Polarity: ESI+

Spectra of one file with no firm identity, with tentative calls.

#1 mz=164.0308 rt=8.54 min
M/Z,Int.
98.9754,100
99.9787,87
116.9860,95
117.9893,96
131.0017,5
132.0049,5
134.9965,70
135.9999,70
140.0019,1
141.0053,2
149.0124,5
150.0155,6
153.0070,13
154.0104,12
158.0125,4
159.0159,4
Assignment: Precursor loses C2H4 to 135.9999, C2H6O to 117.9893. No formula scored well. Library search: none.

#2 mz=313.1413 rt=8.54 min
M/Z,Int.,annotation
83.0105,100,C2H4NaO2+
115.0546,2,
129.0700,97,C10H9+
143.0855,24,C11H11+
168.9233,2,
171.1170,35,C13H15+
193.0986,4,
245.9465,2,
253.1203,68,C15H18NaO2+ (loss of C2H4O2)
259.8454,2,
313.1415,69,C17H22NaO4+ (precursor)
Assignment: Tentative composition C17H22NaO4+. Estimated probability 0.89.

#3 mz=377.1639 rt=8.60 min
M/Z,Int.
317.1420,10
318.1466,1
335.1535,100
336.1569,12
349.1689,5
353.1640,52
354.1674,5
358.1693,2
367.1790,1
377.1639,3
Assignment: Precursor loses C2H2O to 335.1535. Candidate ion formulas, none certain: C18H25N4O3S+ 0.34. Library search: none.

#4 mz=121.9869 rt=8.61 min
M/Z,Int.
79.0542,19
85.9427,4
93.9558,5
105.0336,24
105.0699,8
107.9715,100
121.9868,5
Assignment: Reads as inorganic or metal-containing ion. Estimated probability 0.80.

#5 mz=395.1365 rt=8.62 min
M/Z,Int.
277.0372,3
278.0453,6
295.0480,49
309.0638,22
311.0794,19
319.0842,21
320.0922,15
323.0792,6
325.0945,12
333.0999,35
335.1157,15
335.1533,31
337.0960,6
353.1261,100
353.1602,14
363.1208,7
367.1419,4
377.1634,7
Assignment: Precursor loses C2H2O to 353.1261, C2H4O2 to 335.1157. Candidate ion formulas, none certain: C16H27O9S+ 0.85. The first would be C16H26O9S as [M+H]+. Under C16H27O9S+: fragment formulas: 353.1261 C14H25O8S+, 337.0960 C13H21O8S+, 335.1157 C14H23O7S+, 333.0999 C14H21O7S+, 325.0945 C12H21O8S+, 323.0792 C12H19O8S+, 319.0842 C13H19O7S+, 311.0794 C11H19O8S+, 309.0638 C11H17O8S+, 295.0480 C10H15O8S+. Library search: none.

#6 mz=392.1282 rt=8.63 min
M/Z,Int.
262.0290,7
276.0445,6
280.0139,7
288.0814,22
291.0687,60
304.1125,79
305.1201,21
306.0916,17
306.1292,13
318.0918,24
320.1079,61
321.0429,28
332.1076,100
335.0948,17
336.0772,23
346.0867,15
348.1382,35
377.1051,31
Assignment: Precursor loses CO2 to 348.1382, C2H6O to 346.0867, C2H4O2 to 332.1076, C3H2O3 to 306.1292. Candidate ion formulas, none certain: C26H18NO3+ 0.76. Under C26H18NO3+: fragments: 348.1382 C25H18NO+, 332.1076 C24H14NO+, 320.1079 C23H14NO+, 318.0918 C23H12NO+, 306.1292 C23H16N+, 306.0916 C22H12NO+, 304.1125 C23H14N+. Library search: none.

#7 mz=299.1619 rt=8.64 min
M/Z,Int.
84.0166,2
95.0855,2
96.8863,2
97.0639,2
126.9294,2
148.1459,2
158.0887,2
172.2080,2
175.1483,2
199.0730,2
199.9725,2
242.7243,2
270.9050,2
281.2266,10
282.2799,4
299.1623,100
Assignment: Ion formula C17H24NaO3+; adduct and structure open. Another ion of the same compound would help confirm this.

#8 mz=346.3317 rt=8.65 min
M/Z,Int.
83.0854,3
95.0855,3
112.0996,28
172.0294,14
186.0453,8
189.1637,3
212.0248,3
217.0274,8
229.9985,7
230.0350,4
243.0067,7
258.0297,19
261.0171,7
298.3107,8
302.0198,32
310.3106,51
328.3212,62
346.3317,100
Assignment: Ion formula C20H44NO3+; adduct and structure open.

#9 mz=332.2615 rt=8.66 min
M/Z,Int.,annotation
83.0855,11,C6H11+
85.1012,8,C6H13+
95.0856,9,C7H11+
97.1012,9,C7H13+
125.0961,11,C8H13O+
129.0912,8,C7H13O2+
135.1168,8,C10H15+
139.1118,12,C9H15O+
149.1327,13,C11H17+
153.1273,13,C10H17O+
163.1480,12,C12H19+
167.1432,8,C11H19O+
219.2109,47,C16H27+
227.1828,8,C14H27S+
237.2215,44,C16H29O+ (loss of C2H9NOS)
255.2322,21,C16H31O2+ (loss of C2H7NS)
300.1652,16,
315.2355,100,C18H35O2S+ (loss of NH3)
Assignment: Tentative composition C18H38NO2S+. Estimated probability 0.74.

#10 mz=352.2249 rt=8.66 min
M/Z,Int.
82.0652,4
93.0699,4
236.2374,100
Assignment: Ion formula C16H35NO5P+; adduct and structure open. Much of the strong signal is not assigned to this ion.

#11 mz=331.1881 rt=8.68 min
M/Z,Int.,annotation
87.0438,1,
98.9754,1,
108.9730,1,
112.0499,1,
115.1118,1,
116.9859,1,
134.9964,2,
138.8848,1,
163.9651,1,
207.1379,1,
271.2828,1,
275.1265,1,
276.8870,1,
277.2163,1,
299.1620,29,C17H24NaO3+ (loss of CH4O)
303.3747,1,
317.1727,2,C17H26NaO4+ (loss of CH2)
331.1883,100,C18H28NaO4+ (precursor)
Assignment: Tentative composition C18H28NaO4+. Estimated probability 0.80.

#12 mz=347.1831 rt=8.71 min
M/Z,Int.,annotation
165.0911,26,C10H13O2+
177.1276,2,
203.1069,19,C13H15O2+
205.1226,5,C13H17O2+
217.1228,4,C14H17O2+
231.1376,2,
243.1359,100,C14H20NaO2+
244.1394,11,
259.0946,9,C13H16NaO4+ (loss of C5H12O)
261.1464,16,C14H22NaO3+ (loss of C4H6O2)
262.1499,2,
284.1624,5,
299.1616,3,
300.1691,2,
303.0234,2,
311.2007,9,
329.2118,10,
347.1831,12,C18H28NaO5+ (precursor)
Assignment: Tentative composition C18H28NaO5+. Estimated probability 0.52.

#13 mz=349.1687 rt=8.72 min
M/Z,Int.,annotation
159.0655,3,
317.1425,11,C16H21N4OS+ (loss of CH4O)
335.1532,100,C16H23N4O2S+ (loss of CH2)
349.1687,3,C17H25N4O2S+ (precursor)
Assignment: Tentative composition C17H25N4O2S+. Estimated probability 0.51.

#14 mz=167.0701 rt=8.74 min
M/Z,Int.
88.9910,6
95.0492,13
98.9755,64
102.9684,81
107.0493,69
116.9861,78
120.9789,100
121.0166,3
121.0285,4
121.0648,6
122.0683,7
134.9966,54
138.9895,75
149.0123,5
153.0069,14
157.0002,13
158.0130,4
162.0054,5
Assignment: Ion C9H11O3+, likely [M+H]+ of C9H10O3; structure open. Much of the strong signal is not assigned to this ion.

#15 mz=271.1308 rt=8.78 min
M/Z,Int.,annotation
81.0169,10,
83.0104,100,C2H4NaO2+
148.8081,9,
161.0960,55,C11H13O+
189.1276,79,C13H17O+ (loss of C2H3NaO2)
211.9267,10,
271.1308,19,C15H20NaO3+ (precursor)
Assignment: Ion C15H20NaO3+, likely [M+Na]+ of C15H20O3; structure open. Estimated probability 0.70.
Candidates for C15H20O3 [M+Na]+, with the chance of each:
Atractylenolide III, C=C1CCCC2(C)CC3(O)OC(=O)C(C)=C3CC12 (0.29)
other (0.71)

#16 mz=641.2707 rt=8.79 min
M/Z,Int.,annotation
160.0758,9,C10H10NO+
190.0866,3,
195.0655,100,C10H11O4+
196.0688,3,
242.1178,7,C15H16NO2+
295.1446,13,C18H19N2O2+
379.1653,46,C22H23N2O4+
380.1693,4,
411.1916,41,C23H27N2O5+
412.1966,3,
448.1970,14,C23H30NO8+
581.2495,8,C31H37N2O9+ (loss of C2H4O2)
591.2340,29,C32H35N2O9+ (loss of CH6O2)
592.2380,4,
607.2662,6,
608.2743,11,
623.2602,34,C33H39N2O10+ (loss of H2O)
624.2647,4,
Assignment: Ion C33H41N2O11+, likely [M+H]+ of C33H40N2O11; structure open. Estimated probability 0.73.

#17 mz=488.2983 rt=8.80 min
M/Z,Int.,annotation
104.1070,1,C5H14NO+
124.0826,1,
158.0726,1,C11H10O+•
233.2932,1,
270.0104,1,
314.3445,1,
345.1360,2,
404.6808,1,
407.2092,1,
413.2663,2,C24H38NaO4+ (loss of C2H5NO2)
443.8549,1,
470.2881,6,C26H41NNaO5+ (loss of H2O)
488.2986,100,C26H43NNaO6+ (precursor)
Assignment: Likely glycocholic acid, CC(CCC(=O)NCC(=O)O)C1CCC2C3C(O)CC4CC(O)CCC4(C)C3CC(O)C12C or a close isomer (C26H43NO6, [M+Na]+). Estimated probability 0.72.

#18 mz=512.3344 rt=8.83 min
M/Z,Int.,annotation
86.0965,4,C5H12N+
104.1070,84,C5H14NO+
124.9998,1,
184.0734,100,C5H15NO4P+
258.1106,3,
311.2582,2,
494.3243,17,C24H49NO7P+ (loss of H2O)
512.3348,47,C24H51NO8P+ (precursor)
Assignment: A weak lead: LPC 16:0;O, C24H50NO8P, [M+H]+. Estimated probability 0.99.

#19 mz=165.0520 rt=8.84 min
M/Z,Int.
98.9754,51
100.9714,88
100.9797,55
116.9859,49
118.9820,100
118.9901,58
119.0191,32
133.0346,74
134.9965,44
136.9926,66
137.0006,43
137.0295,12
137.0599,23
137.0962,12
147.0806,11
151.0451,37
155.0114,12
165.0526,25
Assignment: No formula scored well. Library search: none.

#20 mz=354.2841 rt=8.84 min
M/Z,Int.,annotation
87.0440,7,C4H7O2+
101.0961,3,
103.0752,100,C5H11O2+
119.0702,5,C5H11O3+
163.1325,4,
175.1327,4,
Assignment: Tentative composition C17H40NO6+. Class: Organooxygen compounds. Estimated probability 0.68.
Candidates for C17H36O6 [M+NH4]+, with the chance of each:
CCCCOCCOCCOCOCCOCCOCCCC (0.50)
other (0.50)

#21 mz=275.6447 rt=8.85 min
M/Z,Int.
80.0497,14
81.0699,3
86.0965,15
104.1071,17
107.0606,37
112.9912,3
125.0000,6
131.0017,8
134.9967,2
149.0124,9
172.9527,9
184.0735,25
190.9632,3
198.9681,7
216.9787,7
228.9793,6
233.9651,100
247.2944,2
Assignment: No formula scored well. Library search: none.

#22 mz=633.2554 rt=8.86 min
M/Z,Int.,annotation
190.0861,5,C11H12NO2+
205.0972,9,C11H13N2O2+
255.1130,4,
285.1234,3,
286.1314,6,
299.1050,3,
299.1393,100,C17H19N2O3+
301.1186,11,C16H17N2O4+
315.1341,4,C17H19N2O4+
317.1134,5,C16H17N2O5+
327.1339,9,C18H19N2O4+
333.1445,3,
399.1548,4,
411.1547,6,C22H23N2O6+
427.1497,25,C22H23N2O7+
429.1655,22,C22H25N2O7+
515.2291,4,
633.2553,62,C33H37N4O9+ (precursor)
Assignment: Tentative composition C33H37N4O9+. Estimated probability 0.66.

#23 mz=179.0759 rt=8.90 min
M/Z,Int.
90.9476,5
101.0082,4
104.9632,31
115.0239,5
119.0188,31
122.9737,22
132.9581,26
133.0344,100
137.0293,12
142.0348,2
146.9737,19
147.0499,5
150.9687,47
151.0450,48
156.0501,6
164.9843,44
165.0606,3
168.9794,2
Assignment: Precursor loses C2H4 to 151.0450, C3H6 to 137.0293, C2H6O to 133.0344. No formula scored well. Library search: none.

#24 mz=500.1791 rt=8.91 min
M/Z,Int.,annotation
104.1072,1,C5H14NO+
184.0736,1,C10H11NNaO+
216.0638,1,C10H11NNaO3+
263.1160,5,C15H16N2NaO+
275.1158,4,C16H16N2NaO+
277.1317,1,C16H18N2NaO+
307.1065,1,
309.1214,2,C16H18N2NaO3+
321.1216,1,C17H18N2NaO3+
389.7206,2,
456.1900,6,C25H27N3NaO4+ (loss of CO2)
500.1797,100,C26H27N3NaO6+ (precursor)
Assignment: Tentative composition C26H27N3NaO6+. Estimated probability 0.72.

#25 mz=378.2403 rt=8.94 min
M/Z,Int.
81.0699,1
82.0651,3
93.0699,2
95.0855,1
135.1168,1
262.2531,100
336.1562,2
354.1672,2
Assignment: Ion formula C18H37NO5P+; adduct and structure open. Much of the strong signal is not assigned to this ion.
